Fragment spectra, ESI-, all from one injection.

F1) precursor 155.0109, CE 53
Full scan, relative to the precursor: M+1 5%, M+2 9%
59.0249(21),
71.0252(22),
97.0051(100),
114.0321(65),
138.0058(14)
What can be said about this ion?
Tentative composition C3H8O5P-. This scan alone may not settle the call. Much of the strong signal is not assigned to this ion. Observed at 8.6 min.

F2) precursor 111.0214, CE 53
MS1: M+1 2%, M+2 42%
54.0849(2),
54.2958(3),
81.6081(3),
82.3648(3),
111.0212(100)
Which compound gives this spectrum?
Tentative composition C2H8O3P-. Possibly formed in the source. Observed at 8.6 min.

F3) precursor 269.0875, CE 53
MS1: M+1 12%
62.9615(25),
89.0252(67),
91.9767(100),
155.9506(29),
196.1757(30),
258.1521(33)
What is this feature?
Tentative composition C9H17O9-. This scan alone may not settle the call. Much of the strong signal is not assigned to this ion. Observed at 8.5 min.

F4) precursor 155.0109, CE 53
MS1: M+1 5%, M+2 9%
81.2990(9),
91.9740(38),
94.7319(8),
104.5132(8),
111.0215(100) "C2H8O3P- (loss of CO2)"
What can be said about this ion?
Tentative composition C3H8O5P-. This scan alone may not settle the call. Estimated probability 0.85. Observed at 8.5 min.

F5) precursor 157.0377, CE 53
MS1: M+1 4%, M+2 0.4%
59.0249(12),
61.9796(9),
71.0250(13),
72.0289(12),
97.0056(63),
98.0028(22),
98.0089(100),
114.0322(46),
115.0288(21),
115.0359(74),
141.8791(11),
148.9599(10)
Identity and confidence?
Ion C4H5N4O3-, likely [M-H]- of C4H6N4O3; structure open. Much of the strong signal is not assigned to this ion. Observed at 8.6 min.

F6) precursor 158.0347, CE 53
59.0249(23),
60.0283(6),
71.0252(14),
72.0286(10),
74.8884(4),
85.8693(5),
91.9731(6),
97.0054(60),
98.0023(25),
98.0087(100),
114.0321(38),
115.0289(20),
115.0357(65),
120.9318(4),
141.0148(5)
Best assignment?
Formula: undetermined. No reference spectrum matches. The spectrum may be mixed. Observed at 8.7 min.

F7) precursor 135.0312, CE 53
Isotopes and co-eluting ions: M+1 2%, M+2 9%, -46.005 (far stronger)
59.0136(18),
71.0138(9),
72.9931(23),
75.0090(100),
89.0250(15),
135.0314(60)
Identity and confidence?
Formula: undetermined. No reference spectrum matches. Observed at 8.6 min.

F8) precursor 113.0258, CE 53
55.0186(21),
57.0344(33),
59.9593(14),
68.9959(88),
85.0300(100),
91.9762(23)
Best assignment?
Formula: undetermined. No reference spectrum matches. The spectrum may be mixed. Observed at 8.5 min.

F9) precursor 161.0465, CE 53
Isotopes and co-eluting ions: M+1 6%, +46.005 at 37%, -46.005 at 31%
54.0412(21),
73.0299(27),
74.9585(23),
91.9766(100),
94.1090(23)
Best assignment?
Tentative composition C7H5N4O-. This ion alone may not settle the call. Much of the strong signal is not assigned to this ion. Observed at 8.5 min.

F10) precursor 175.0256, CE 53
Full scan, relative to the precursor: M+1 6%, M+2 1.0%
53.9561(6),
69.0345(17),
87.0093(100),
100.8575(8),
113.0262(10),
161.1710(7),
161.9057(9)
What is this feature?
Possibly a dimer of the ion at 87.0093. Formula: undetermined. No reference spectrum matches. Observed at 8.6 min.

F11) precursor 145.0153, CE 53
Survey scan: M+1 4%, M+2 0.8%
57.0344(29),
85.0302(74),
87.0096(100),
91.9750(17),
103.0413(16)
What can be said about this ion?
Formula: undetermined. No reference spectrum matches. Observed at 8.7 min.

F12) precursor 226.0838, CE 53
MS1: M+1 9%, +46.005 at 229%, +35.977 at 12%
50.0034(6) "C3N-",
65.0145(7) "C3HN2-",
66.0349(82) "C4H4N-",
93.0466(100) "C5H5N2-",
135.0576(10) "C7H7N2O- (loss of C2H5NO3)",
226.0838(11) "C9H12N3O4- (precursor)"
What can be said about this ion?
Likely Deoxycytidine, N=c1ccn(C2CC(O)C(CO)O2)c(O)n1 (C9H13N3O4, [M-H]-). Estimated probability 0.89. Observed at 8.7 min.
Possible structures for C9H13N3O4 [M-H]- (probability): 0.89 Deoxycytidine, N=c1ccn(C2CC(O)C(CO)O2)c(O)n1; 0.11 none of these

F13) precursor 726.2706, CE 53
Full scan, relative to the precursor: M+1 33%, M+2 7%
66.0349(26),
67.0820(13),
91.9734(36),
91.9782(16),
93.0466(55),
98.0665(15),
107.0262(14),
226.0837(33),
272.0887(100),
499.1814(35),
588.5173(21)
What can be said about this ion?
Formula: undetermined. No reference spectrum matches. Observed at 8.8 min.

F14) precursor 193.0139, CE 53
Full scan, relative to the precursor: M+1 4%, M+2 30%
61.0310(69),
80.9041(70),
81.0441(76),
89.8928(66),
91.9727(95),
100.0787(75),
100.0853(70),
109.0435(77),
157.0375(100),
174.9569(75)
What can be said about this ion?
Tentative composition C4H6ClN4O3-. This ion alone may not settle the call. Much of the strong signal is not assigned to this ion. Observed at 8.7 min.

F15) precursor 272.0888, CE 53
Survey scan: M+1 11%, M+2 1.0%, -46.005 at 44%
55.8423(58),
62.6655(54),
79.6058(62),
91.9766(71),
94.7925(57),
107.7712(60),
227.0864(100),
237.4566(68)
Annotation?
Composition C10H14N3O6-; not identified further. This ion alone may not settle the call. Much of the strong signal is not assigned to this ion. Observed at 8.7 min.

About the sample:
Organism: Rattus norvegicus
Mass spectrometer: Thermo Q Exactive Orbitrap
Preparation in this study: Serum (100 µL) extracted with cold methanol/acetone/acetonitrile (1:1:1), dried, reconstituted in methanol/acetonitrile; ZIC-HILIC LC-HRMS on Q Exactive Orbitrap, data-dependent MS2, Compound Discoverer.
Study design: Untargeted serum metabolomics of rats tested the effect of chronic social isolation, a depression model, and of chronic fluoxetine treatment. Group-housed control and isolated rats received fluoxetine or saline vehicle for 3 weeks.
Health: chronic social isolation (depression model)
Treatment: fluoxetine
Material: serum
Dose: 15 mg/kg/day
Time: 3 weeks treatment
Title: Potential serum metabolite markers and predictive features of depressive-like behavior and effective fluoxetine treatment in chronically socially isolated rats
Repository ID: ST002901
